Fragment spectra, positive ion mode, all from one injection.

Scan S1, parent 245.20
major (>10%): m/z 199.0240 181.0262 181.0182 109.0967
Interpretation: Likely inorganic or metal-containing ion. A better scan would help confirm this. Estimated probability 0.78. RT = 294 s

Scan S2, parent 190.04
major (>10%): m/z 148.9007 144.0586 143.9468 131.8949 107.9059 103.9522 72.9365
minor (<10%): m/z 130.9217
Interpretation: Likely inorganic or metal-containing ion. Estimated probability 0.80. RT = 295 s

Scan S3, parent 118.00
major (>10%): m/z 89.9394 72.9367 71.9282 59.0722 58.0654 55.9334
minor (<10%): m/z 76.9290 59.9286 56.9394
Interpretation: Likely inorganic or metal-containing ion. Estimated probability 0.80. RT = 294 s

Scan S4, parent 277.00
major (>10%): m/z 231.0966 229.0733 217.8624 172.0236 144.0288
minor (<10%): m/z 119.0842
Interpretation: Likely inorganic or metal-containing ion. A better scan would help confirm this. Estimated probability 0.78. RT = 296 s

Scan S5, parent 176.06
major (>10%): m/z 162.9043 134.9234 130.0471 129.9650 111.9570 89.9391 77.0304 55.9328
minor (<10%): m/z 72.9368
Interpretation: Likely inorganic or metal-containing ion. A better scan would help confirm this. Estimated probability 0.78. RT = 293 s

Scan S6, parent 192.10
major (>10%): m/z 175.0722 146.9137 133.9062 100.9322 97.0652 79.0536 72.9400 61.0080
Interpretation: Likely inorganic or metal-containing ion. A better scan would help confirm this. Estimated probability 0.78. RT = 296 s

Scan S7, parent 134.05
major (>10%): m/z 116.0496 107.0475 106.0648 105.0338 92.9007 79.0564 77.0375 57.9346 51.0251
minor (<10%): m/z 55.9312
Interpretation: Likely inorganic or metal-containing ion. A better scan would help confirm this. Estimated probability 0.78. RT = 293 s

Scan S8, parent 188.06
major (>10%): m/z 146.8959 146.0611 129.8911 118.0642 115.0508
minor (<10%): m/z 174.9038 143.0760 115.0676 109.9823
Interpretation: Likely inorganic or metal-containing ion. A better scan would help confirm this. Estimated probability 0.78. RT = 295 s

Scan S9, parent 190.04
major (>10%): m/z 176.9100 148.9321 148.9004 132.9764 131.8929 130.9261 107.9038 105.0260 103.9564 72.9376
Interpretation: Likely inorganic or metal-containing ion. Estimated probability 0.80. RT = 298 s

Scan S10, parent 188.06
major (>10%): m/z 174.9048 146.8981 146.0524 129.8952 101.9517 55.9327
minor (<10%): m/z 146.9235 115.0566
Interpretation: Likely inorganic or metal-containing ion. Estimated probability 0.80. RT = 297 s

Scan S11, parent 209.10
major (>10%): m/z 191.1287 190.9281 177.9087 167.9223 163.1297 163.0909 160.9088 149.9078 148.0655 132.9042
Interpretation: Likely inorganic or metal-containing ion. A better scan would help confirm this. Estimated probability 0.78. RT = 297 s

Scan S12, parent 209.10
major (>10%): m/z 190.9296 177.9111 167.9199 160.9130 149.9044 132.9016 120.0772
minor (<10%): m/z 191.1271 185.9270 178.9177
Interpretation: Likely inorganic or metal-containing ion. Estimated probability 0.80. The spectrum may be mixed. RT = 294 s

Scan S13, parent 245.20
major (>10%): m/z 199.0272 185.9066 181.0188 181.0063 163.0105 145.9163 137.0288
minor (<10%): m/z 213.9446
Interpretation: Likely inorganic or metal-containing ion. A better scan would help confirm this. Estimated probability 0.78. RT = 297 s

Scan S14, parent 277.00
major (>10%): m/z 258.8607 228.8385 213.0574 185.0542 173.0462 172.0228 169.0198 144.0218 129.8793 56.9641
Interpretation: Likely inorganic or metal-containing ion. A better scan would help confirm this. Estimated probability 0.78. RT = 294 s

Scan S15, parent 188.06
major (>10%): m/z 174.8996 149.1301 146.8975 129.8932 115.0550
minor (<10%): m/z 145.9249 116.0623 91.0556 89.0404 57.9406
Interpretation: Likely inorganic or metal-containing ion. Estimated probability 0.80. RT = 293 s

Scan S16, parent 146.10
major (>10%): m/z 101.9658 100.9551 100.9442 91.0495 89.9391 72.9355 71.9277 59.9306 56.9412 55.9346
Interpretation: Likely inorganic or metal-containing ion. Estimated probability 0.80. RT = 293 s

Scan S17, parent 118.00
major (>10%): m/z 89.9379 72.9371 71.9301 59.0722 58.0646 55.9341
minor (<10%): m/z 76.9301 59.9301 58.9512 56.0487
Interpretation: Likely inorganic or metal-containing ion. Estimated probability 0.80. RT = 296 s

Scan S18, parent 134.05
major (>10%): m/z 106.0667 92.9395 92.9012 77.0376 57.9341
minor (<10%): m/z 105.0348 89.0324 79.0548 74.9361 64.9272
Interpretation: Likely inorganic or metal-containing ion. A better scan would help confirm this. Estimated probability 0.78. RT = 295 s

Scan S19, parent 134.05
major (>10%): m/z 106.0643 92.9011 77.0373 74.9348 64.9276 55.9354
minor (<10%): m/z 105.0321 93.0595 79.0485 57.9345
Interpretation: Likely inorganic or metal-containing ion. Estimated probability 0.80. RT = 298 s

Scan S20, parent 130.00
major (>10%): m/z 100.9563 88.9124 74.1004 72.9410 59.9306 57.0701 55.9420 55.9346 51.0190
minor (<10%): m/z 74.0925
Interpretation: Likely inorganic or metal-containing ion. A better scan would help confirm this. Estimated probability 0.78. RT = 294 s

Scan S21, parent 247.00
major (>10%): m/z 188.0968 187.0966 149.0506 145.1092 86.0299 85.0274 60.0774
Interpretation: Likely inorganic or metal-containing ion. A better scan would help confirm this. Estimated probability 0.78. RT = 297 s

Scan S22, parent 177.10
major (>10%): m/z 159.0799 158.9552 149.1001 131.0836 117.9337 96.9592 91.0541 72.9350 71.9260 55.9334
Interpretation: No confident formula. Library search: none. RT = 294 s

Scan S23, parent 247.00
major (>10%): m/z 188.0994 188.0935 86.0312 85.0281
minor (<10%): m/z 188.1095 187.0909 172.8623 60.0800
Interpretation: Likely inorganic or metal-containing ion. A better scan would help confirm this. Estimated probability 0.78. RT = 295 s

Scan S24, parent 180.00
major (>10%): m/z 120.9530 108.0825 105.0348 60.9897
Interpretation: Likely inorganic or metal-containing ion. A better scan would help confirm this. Estimated probability 0.78. RT = 294 s

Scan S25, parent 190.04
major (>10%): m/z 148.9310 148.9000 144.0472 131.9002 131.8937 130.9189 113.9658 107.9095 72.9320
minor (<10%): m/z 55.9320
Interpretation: Likely inorganic or metal-containing ion. Estimated probability 0.80. RT = 293 s

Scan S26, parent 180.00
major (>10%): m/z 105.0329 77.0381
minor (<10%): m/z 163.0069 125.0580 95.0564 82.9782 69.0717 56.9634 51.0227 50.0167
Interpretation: Likely inorganic or metal-containing ion. A better scan would help confirm this. Estimated probability 0.78. RT = 297 s

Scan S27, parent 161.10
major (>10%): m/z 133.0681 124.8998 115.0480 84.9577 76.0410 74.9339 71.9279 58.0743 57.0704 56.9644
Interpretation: Likely inorganic or metal-containing ion. A better scan would help confirm this. Estimated probability 0.78. RT = 294 s

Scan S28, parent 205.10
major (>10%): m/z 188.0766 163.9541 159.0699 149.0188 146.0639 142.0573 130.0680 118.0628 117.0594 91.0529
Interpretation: No confident formula. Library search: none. The spectrum may be mixed. RT = 294 s

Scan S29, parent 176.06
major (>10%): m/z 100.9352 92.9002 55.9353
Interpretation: Likely inorganic or metal-containing ion. A better scan would help confirm this. Estimated probability 0.78. RT = 297 s

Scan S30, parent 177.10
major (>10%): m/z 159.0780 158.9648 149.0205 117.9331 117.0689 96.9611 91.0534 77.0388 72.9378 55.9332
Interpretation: No confident formula. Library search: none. RT = 296 s

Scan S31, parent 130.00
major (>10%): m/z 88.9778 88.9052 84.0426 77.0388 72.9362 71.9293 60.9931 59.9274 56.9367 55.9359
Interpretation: Likely inorganic or metal-containing ion. Estimated probability 0.80. RT = 296 s

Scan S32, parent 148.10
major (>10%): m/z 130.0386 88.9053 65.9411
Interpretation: Likely inorganic or metal-containing ion. A better scan would help confirm this. Estimated probability 0.74. RT = 295 s

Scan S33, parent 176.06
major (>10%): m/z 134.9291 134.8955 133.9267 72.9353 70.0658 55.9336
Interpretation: Likely inorganic or metal-containing ion. A better scan would help confirm this. Estimated probability 0.78. RT = 295 s

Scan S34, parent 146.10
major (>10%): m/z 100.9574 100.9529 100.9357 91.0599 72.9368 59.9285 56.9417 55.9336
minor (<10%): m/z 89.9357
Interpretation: Likely inorganic or metal-containing ion. Estimated probability 0.80. RT = 296 s

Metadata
Species: Mus musculus
MS platform: ABI Sciex 5600 TripleTOF
Run details: genotype: wild type; material: serum; treatment: PCB126; chromatography: Reversed phase; ACQUITY UPLC BEH C18 (100 x 2.1mm,1.7um)
Data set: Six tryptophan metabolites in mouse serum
